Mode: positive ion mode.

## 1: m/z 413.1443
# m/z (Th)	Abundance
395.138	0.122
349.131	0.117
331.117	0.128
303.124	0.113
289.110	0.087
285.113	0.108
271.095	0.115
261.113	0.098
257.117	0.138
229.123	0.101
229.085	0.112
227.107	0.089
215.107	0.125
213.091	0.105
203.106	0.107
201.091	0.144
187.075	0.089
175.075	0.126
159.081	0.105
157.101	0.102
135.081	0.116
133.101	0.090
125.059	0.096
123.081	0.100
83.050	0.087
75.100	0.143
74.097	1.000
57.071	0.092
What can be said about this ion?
Ion formula probably C19H25O10+. RT 3.5 min.

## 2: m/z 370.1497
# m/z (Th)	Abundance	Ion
353.121	0.046
352.136	0.063
335.112	0.097
334.133	0.052
324.148	0.052
307.116	0.038
306.137	0.036
303.338	0.051
288.125	0.054
278.140	0.035
247.097	0.064	C14H15O4+
245.117	0.043
217.245	0.180
217.123	0.046	C14H17O2+
203.107	0.047	C13H15O2+
201.091	0.043	C13H13O2+
185.094	0.038
177.092	0.057	C11H13O2+
175.112	0.043	C12H15O+
175.076	0.044	C11H11O2+
173.098	0.036
157.102	0.037
147.080	0.042	C10H11O+
145.101	0.035
121.065	0.038
75.100	0.041
74.097	1.000	C4H12N+
57.071	0.088	C4H9+
Which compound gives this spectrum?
Ion formula probably C17H24NO8+. (p = 0.82). RT 3.5 min.

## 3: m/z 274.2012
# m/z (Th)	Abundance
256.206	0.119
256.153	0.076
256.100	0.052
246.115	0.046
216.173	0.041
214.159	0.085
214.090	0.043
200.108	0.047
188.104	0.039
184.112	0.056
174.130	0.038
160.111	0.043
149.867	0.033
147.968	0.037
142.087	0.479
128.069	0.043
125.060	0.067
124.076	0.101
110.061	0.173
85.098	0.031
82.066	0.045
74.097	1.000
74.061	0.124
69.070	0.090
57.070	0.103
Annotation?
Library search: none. Tentative formulas, best first: C14H28NO4+, score 0.77. If C14H28NO4+: main product ions: 142.087 C7H12NO2+, 125.060 C7H9O2+, 124.076 C7H10NO+, 110.061 C6H8NO+, 82.066 C5H8N+, 74.097 C4H12N+, 74.061 C3H8NO+, 69.070 C5H9+, 57.070 C4H9+. RT 3.6 min.

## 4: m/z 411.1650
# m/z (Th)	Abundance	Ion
347.112	0.155
329.140	0.120	C19H21O5+
301.143	0.134
301.108	0.142	C17H17O5+
287.130	0.163
287.091	0.145
273.112	0.126	C16H17O4+
257.117	0.123
243.101	0.167
241.086	0.153
231.102	0.150	C14H15O3+
229.123	0.132	C15H17O2+
227.107	0.125	C15H15O2+
218.024	0.239
215.107	0.165	C14H15O2+
213.091	0.165	C14H13O2+
203.107	0.149	C13H15O2+
199.112	0.125	C14H15O+
197.096	0.137	C14H13O+
187.076	0.125	C12H11O2+
185.097	0.181	C13H13O+
173.096	0.119	C12H13O+
171.117	0.124	C13H15+
163.076	0.139	C10H11O2+
151.076	0.119	C9H11O2+
109.065	0.156	C7H9O+
83.050	0.128	C5H7O+
74.097	1.000
Which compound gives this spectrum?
Ion formula probably C20H27O9+. (p = 0.68). RT 3.6 min.

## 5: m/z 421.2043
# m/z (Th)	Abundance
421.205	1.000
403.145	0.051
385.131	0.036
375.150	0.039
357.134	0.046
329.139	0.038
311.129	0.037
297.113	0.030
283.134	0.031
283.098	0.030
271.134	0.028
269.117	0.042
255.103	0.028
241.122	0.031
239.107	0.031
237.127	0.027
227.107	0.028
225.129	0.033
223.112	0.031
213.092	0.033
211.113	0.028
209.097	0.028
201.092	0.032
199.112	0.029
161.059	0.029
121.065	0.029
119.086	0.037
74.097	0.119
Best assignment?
Ion formula probably C17H34NaO10+. This ion alone may not settle the call. RT 3.6 min.

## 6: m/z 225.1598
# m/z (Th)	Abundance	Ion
225.160	0.060	C12H21N2O2+ (precursor)
208.133	0.459	C12H18NO2+
180.138	0.428	C11H18NO+
128.071	0.133	C6H10NO2+
124.076	0.036
111.044	0.069	C6H7O2+
100.076	0.127	C5H10NO+
98.097	1.000	C6H12N+
Annotation?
[M+H]+ of C12H20N2O2; best candidate, uncertain: N',N'-bis(prop-2-enyl)hexanediamide, C=CCN(CC=C)C(=O)CCCCC(N)=O. (p = 0.59). RT 3.6 min.
Structure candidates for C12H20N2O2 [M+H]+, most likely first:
  N',N'-bis(prop-2-enyl)hexanediamide, C=CCN(CC=C)C(=O)CCCCC(N)=O (59%)
  6-(7-azabicyclo[4.1.0]heptan-7-yl)-6-oxohexanamide, NC(=O)CCCCC(=O)N1C2CCCCC21 (4%)
  other (37%)

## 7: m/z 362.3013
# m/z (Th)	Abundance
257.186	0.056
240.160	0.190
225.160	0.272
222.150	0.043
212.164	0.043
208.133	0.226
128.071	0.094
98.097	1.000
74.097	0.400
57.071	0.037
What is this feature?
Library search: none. Tentative formulas, best first: C18H40N3O4+, score 0.27. Low-mass fragments fit 128.071 C6H10NO2+, 98.097 C6H12N+, 74.097 C4H12N+. RT 3.6 min.

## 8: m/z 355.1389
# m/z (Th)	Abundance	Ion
337.132	0.149
291.123	0.225	C16H19O5+
273.113	0.139	C16H17O4+
245.117	0.198	C15H17O3+
231.102	0.207	C14H15O3+
227.107	0.132	C15H15O2+
217.085	0.231
213.091	0.133	C14H13O2+
205.086	0.144	C12H13O3+
203.107	0.159	C13H15O2+
203.070	0.122	C12H11O3+
201.091	0.129	C13H13O2+
189.091	0.178	C12H13O2+
187.112	0.143	C13H15O+
185.096	0.133	C13H13O+
177.091	0.133	C11H13O2+
175.076	0.199	C11H11O2+
173.096	0.162	C12H13O+
159.117	0.154	C12H15+
159.081	0.152	C11H11O+
157.101	0.118	C12H13+
147.080	0.191	C10H11O+
143.086	0.135	C11H11+
135.080	0.137	C9H11O+
109.065	0.149	C7H9O+
91.058	0.140
74.097	1.000
57.071	0.200	C4H9+
Best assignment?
Ion C17H23O8+, likely [M+H]+ of C17H22O8; structure open. (p = 0.96). RT 3.7 min.

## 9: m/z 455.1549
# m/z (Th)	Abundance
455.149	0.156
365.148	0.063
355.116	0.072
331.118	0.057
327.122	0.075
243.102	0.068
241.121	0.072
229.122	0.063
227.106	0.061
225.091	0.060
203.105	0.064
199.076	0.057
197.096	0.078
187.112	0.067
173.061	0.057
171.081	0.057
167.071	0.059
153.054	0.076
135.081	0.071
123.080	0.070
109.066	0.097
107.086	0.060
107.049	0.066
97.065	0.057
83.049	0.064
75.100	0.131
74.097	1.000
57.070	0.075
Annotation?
Ion formula probably C21H27O11+. This ion alone may not settle the call. Some main peaks are unassigned, so the spectrum may be mixed. RT 3.7 min.

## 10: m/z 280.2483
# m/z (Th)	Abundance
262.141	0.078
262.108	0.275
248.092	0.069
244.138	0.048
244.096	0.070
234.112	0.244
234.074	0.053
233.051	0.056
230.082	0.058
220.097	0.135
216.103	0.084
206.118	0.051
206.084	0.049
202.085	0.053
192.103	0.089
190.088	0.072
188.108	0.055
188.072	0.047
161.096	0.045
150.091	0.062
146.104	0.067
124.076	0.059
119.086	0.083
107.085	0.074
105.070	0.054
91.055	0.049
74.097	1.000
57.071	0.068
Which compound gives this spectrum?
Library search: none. No formula scored well. Low-mass fragments fit 74.097 C4H12N+. RT 3.7 min.

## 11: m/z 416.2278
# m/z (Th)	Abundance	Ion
363.103	0.033
335.110	0.033
321.133	0.034
224.282	0.031
133.086	0.086	C6H13O3+
89.060	0.157	C4H9O2+
74.097	1.000	C4H12N+
59.050	0.039
57.071	0.073	C4H9+
Best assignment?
Ion formula probably C20H34NO8+. The call may need more than this one scan. (p = 0.57). RT 3.7 min.

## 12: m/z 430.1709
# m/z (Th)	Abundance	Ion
395.133	0.059
377.123	0.065	C19H21O8+
349.127	0.058
335.112	0.036
331.117	0.049
317.100	0.033
220.170	0.033
161.081	0.038
117.055	0.517	C5H9O3+
103.039	0.228	C4H7O3+
74.097	1.000	C4H12N+
59.050	0.147	C3H7O+
57.070	0.073	C4H9+
Annotation?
Ion formula probably C19H28NO10+. (p = 0.52). RT 3.7 min.

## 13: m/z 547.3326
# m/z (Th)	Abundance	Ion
216.818	0.099
177.112	0.043	C8H17O4+
133.086	0.321	C6H13O3+
89.060	1.000	C4H9O2+
87.045	0.124	C4H7O2+
74.097	0.094
Annotation?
[M+H]+ of C24H50O13, probably dodecaethylene glycol, OCCOCCOCCOCCOCCOCCOCCOCCOCCOCCOCCOCCO. Likely class: Organooxygen compounds. (p = 0.83). RT 3.7 min.
Structure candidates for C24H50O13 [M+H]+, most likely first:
  dodecaethylene glycol, OCCOCCOCCOCCOCCOCCOCCOCCOCCOCCOCCOCCO (83%)
  other (17%)

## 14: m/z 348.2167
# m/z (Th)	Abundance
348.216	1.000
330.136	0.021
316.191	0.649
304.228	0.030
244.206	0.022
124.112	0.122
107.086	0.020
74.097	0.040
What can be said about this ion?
Ion C20H30NO4+, likely [M+H]+ of C20H29NO4; structure open. RT 3.8 min.

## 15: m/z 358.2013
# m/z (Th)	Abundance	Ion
358.200	0.531	C21H28NO4+ (precursor)
257.116	0.038
148.112	1.000	C10H14N+
74.097	0.212	C4H12N+
Which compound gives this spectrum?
Ion formula probably C21H28NO4+. (p = 0.87). RT 3.8 min.

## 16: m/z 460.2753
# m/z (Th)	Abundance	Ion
177.111	0.032
177.093	0.037
161.081	0.046	C7H13O4+
133.086	0.176	C6H13O3+
117.055	0.580	C5H9O3+
109.065	0.034
103.075	0.034
103.039	0.061	C4H7O3+
89.060	0.287	C4H9O2+
87.044	0.033
74.097	1.000
59.050	0.173	C3H7O+
57.071	0.096	C4H9+
Which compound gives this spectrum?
Ion formula probably C19H42NO11+. Likely class: Carboxylic acids and derivatives. (p = 0.79). RT 3.8 min.

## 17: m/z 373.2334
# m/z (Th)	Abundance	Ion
355.223	0.065	C18H31N2O5+
337.212	0.137	C18H29N2O4+
245.186	0.047	C12H25N2O3+
242.139	0.058	C12H20NO4+
228.159	0.209	C12H22NO3+
227.174	0.050
224.128	0.030
216.977	0.051
214.144	0.037
210.149	0.953	C12H20NO2+
182.154	0.426	C11H20NO+
140.070	0.060	C7H10NO2+
128.071	0.151	C6H10NO2+
114.092	1.000	C6H12NO+
111.044	0.122	C6H7O2+
100.113	0.258	C6H14N+
100.076	0.041	C5H10NO+
96.081	0.034
83.086	0.064	C6H11+
74.097	0.082	C4H12N+
55.055	0.038
What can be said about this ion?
[M+H]+ of C18H32N2O6; a weak lead is O=C(O)CCCCC(=O)NCCCCCCNC(=O)CCCCC(=O)O or something close to it. Likely class: Carboxylic acids and derivatives. (p = 0.51). RT 3.8 min.
Structure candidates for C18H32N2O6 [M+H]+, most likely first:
  O=C(O)CCCCC(=O)NCCCCCCNC(=O)CCCCC(=O)O (25%)
  other (75%)

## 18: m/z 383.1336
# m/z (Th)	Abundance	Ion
365.127	0.176
347.112	0.159
337.132	0.175
319.119	0.187	C17H19O6+
305.103	0.152	C16H17O6+
301.107	0.218	C17H17O5+
291.125	0.157
273.113	0.220	C16H17O4+
259.097	0.215	C15H15O4+
245.117	0.167	C15H17O3+
245.082	0.169	C14H13O4+
231.101	0.200	C14H15O3+
229.123	0.172	C15H17O2+
227.107	0.186	C15H15O2+
217.086	0.202	C13H13O3+
215.107	0.170	C14H15O2+
213.091	0.193	C14H13O2+
203.106	0.202
199.112	0.172	C14H15O+
189.092	0.155	C12H13O2+
185.096	0.166	C13H13O+
173.096	0.224	C12H13O+
161.096	0.179	C11H13O+
159.081	0.154	C11H11O+
131.086	0.156	C10H11+
109.065	0.161	C7H9O+
105.070	0.153	C8H9+
74.097	1.000
What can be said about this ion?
Ion C18H23O9+, likely [M+H]+ of C18H22O9; structure open. (p = 0.94). RT 3.9 min.

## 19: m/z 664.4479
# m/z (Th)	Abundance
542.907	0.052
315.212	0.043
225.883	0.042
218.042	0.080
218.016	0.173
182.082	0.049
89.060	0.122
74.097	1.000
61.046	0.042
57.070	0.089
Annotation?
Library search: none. No formula scored well. Low-mass fragments fit 89.060 C4H9O2+, 74.097 C4H12N+, 57.070 C4H9+. RT 3.9 min.

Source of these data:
Source given for the study: environmental samples
Instrument: Q Exactive HF
Preparation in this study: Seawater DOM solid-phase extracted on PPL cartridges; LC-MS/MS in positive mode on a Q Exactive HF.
Method: LC-MS/MS positive mode, Q Exactive HF
Extract: PPL solid-phase extraction
Setting: incubation experiment E2
Material: seawater dissolved organic matter
Title: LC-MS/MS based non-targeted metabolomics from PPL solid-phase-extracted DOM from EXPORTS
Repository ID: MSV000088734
